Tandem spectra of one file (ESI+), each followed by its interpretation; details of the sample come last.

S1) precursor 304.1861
86.0957 [60] = C5H12N+
101.0708 [19] = C4H9N2O+
127.0478 [44]
142.1207 [23]
153.0681 [18] = C12H9+ (loss of CH17N3O5)
155.1177 [23] = C8H15N2O+ (loss of C5H11NO4)
158.0987 [17]
166.0863 [21] = C9H12NO2+ (loss of C4H14N2O3)
183.1122 [52] = C9H15N2O2+ (loss of C4H11NO3)
187.1437 [100] = C9H19N2O2+ (loss of C4H7NO3)
Annotation?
Best ion formula, uncertain: C13H26N3O5+. Retention time: 0.6 min.
Possible structures for C13H25N3O5 [M+H]+ (probability): Ala-Thr-Leu, CC(C)CC(NC(=O)C(NC(=O)C(C)N)C(C)O)C(=O)O: 0.05 | Ala-Leu-Thr, CC(C)CC(NC(=O)C(C)N)C(=O)NC(C(=O)O)C(C)O: 0.04 | Thr-Ile-Ala, CCC(C)C(NC(=O)C(N)C(C)O)C(=O)NC(C)C(=O)O: 0.03 | none of these: 0.88

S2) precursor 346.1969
72.0813 [25] = C4H10N+
86.0960 [100] = C5H12N+
120.0798 [8] = C8H10N+
150.0911 [9] = C9H12NO+ (loss of C6H16N2O5)
168.1017 [10] = C9H14NO2+ (loss of C6H14N2O4)
185.1646 [60] = C10H21N2O+ (loss of C5H7NO5)
186.1118 [38] = C9H16NO3+ (loss of C6H12N2O3)
213.1598 [7] = C11H21N2O2+ (loss of C4H7NO4)
233.1126 [18] = C9H17N2O5+ (loss of C6H11NO)
295.1656 [6]
Identity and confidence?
Tentatively Leu-Asp-Val, CC(C)CC(N)C(=O)NC(CC(=O)O)C(=O)NC(C(=O)O)C(C)C or a related isomer (C15H27N3O6, [M+H]+). Retention time: 0.6 min.

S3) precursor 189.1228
86.0959 [100] = C5H12N+ (loss of C3H5NO3)
87.0997 [7]
117.0653 [4]
130.0619 [5]
132.1005 [29] = C6H14NO2+ (loss of C2H3NO)
143.0711 [16]
143.1178 [4] = C7H15N2O+ (loss of CH2O2)
144.0805 [27]
145.0665 [4]
155.0601 [4]
Which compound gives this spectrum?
Tentatively Gly-Leu, CC(C)CC(NC(=O)CN)C(=O)O or a related isomer (C8H16N2O3, [M+H]+). Class: Carboxylic acids and derivatives. Retention time: 0.6 min.
Possible structures for C8H16N2O3 [M+H]+ (probability): Gly-Leu, CC(C)CC(NC(=O)CN)C(=O)O: 0.47 | Gly-Ile, CCC(C)C(NC(=O)CN)C(=O)O: 0.03 | none of these: 0.50

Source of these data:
Source given for the study: food metagenome
Acquired on: maXis
Study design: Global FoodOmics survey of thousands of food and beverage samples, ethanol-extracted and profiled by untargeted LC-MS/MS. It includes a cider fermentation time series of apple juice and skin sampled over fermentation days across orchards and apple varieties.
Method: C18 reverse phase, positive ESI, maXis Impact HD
Extract: ethanol-water
Material: food
Dataset: GFOP - Food - Plate1-26;28
Accession: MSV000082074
